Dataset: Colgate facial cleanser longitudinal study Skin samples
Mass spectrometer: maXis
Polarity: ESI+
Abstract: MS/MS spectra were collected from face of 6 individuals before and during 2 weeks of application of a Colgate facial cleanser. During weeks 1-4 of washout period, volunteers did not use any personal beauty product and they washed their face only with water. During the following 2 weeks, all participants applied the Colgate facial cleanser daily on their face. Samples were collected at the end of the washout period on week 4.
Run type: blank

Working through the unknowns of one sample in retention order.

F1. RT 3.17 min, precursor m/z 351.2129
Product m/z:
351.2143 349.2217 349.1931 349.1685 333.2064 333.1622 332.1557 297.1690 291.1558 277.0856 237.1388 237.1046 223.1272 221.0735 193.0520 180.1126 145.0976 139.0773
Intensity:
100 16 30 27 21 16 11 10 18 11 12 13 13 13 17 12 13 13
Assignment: Ion formula probably C20H31O5+. This scan alone may not settle the call.

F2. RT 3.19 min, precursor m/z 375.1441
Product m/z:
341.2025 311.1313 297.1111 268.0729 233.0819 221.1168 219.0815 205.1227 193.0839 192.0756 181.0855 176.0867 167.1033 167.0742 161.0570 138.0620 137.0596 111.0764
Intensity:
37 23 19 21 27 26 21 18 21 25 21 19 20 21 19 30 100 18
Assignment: Composition C20H23O7+; not identified further. This scan alone may not settle the call. Some main peaks are unassigned, so the spectrum may be mixed.

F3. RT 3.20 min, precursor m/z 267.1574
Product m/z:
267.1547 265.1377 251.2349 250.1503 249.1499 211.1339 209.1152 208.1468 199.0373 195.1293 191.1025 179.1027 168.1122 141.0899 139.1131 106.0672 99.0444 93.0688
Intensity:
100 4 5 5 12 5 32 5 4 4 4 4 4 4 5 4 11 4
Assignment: Tentative formulas, best first: C15H23O4+ (score 0.92, explains 56%). Assuming C15H23O4+: fragments: 249.1499 C15H21O3+, 211.1339 C12H19O3+, 209.1152 C12H17O3+, 141.0899 C8H13O2+, 99.0444 C5H7O2+, 93.0688 C7H9+.

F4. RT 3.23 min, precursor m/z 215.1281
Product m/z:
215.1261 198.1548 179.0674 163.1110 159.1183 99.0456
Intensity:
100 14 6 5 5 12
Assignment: Ion formula probably C11H19O4+. This scan alone may not settle the call.

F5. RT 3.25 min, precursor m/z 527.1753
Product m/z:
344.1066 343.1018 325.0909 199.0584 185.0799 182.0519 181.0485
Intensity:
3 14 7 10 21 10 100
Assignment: [M+H]+ of C24H30O13; a weak lead is COc1cc(C(=O)OCC2OC(Oc3cc(OC)c(OC)c(OC)c3)C(O)C(O)C2O)cc(OC)c1O or something close to it.
Fragment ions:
343.1018 = C15H19O9+
325.0909 = C15H17O8+
199.0584 = C9H11O5+
185.0799 = C9H13O4+
181.0485 = C9H9O4+
Chance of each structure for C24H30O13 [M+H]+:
COc1cc(C(=O)OCC2OC(Oc3cc(OC)c(OC)c(OC)c3)C(O)C(O)C2O)cc(OC)c1O, p=12%
COc1cc(OC)c(OC2OC(COC(=O)c3cc(OC)c(O)c(OC)c3)C(O)C(O)C2O)c(OC)c1 (in silico), p=4%
not listed, p=84%

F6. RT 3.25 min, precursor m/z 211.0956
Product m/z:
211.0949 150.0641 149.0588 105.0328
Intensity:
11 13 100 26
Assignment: [M+H]+ of C11H14O4, probably 2-(2-Hydroxyethoxy)ethyl benzoate, O=C(OCCOCCO)c1ccccc1. Class: Benzene and substituted derivatives.
Fragment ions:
211.0949 = precursor
149.0588 = C9H9O2+ (piece *CCOC(=O)c1ccccc1)
105.0328 = C7H5O+ benzoyl
Chance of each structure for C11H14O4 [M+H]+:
2-(2-Hydroxyethoxy)ethyl benzoate, O=C(OCCOCCO)c1ccccc1, p=76%
not listed, p=24%

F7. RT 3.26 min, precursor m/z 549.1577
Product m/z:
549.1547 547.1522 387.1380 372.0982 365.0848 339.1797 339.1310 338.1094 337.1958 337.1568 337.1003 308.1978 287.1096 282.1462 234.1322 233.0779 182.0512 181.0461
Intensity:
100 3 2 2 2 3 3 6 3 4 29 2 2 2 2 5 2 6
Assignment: Ion formula probably C24H30NaO13+. This scan alone may not settle the call.

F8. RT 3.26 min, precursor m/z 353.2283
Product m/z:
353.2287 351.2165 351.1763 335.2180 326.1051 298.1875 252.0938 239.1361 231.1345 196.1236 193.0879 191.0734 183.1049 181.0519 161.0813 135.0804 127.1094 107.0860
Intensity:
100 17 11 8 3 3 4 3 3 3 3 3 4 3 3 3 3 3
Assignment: Ion formula probably C20H33O5+. This scan alone may not settle the call.

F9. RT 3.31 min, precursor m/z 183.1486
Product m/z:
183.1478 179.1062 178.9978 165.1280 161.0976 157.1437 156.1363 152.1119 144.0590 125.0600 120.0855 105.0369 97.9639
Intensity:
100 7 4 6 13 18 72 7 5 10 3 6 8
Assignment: Composition C10H19N2O+; not identified further. This scan alone may not settle the call.

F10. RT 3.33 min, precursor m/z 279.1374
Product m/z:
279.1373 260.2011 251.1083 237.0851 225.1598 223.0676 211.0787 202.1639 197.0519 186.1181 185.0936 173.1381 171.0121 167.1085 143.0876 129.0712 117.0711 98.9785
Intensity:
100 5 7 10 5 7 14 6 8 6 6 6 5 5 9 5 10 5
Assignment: Ion formula probably C19H19O2+. This scan alone may not settle the call.

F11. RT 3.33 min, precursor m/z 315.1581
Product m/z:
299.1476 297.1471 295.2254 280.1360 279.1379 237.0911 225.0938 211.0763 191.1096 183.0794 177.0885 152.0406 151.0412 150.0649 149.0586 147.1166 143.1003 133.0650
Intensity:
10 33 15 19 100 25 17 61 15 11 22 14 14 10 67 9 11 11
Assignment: Ion C19H23O4+, likely [M+H]+ of C19H22O4; structure open.
Fragment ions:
297.1471 = C19H21O3+ (loss of H2O)
279.1379 = C19H19O2+ (loss of 2 H2O)
237.0911 = C16H13O2+ (loss of C3H10O2)
211.0763 = C14H11O2+
183.0794 = C13H11O+
149.0586 = C9H9O2+
147.1166 = C11H15+
133.0650 = C9H9O+

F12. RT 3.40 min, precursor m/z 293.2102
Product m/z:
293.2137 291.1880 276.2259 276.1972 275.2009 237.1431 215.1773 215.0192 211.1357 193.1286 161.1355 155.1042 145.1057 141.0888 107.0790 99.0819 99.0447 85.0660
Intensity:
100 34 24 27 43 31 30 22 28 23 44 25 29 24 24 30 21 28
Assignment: Losses from the precursor: H2O to 275.2009. Fragments with one fitting formula: 99.0447 C5H7O2+, 85.0660 C5H9O+.

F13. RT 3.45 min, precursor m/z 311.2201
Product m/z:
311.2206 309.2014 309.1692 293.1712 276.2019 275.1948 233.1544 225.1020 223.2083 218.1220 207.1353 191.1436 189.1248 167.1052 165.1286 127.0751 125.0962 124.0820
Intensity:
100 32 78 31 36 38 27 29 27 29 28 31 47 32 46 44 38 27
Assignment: Ion formula probably C18H31O4+. This scan alone may not settle the call. Some main peaks are unassigned, so the spectrum may be mixed.

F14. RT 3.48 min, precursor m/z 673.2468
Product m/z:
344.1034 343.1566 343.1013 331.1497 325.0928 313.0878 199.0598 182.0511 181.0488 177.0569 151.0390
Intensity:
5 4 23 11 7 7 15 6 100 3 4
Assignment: Ion formula probably C34H41O14+. Class: Tannins.
Fragment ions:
343.1566 = C13H27O10+
343.1013 = C15H19O9+
331.1497 = C26H19+
325.0928 = C15H17O8+
313.0878 = C21H13O3+
199.0598 = C9H11O5+
181.0488 = C9H9O4+

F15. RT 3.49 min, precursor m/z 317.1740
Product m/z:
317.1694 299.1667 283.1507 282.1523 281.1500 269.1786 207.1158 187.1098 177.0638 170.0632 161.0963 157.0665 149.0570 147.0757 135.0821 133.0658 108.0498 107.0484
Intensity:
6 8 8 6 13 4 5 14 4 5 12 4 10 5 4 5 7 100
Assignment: Ion C19H25O4+, likely [M+H]+ of C19H24O4; structure open.
Fragment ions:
207.1158 = C16H15+
161.0963 = C11H13O+
133.0658 = C9H9O+
107.0484 = C7H7O+
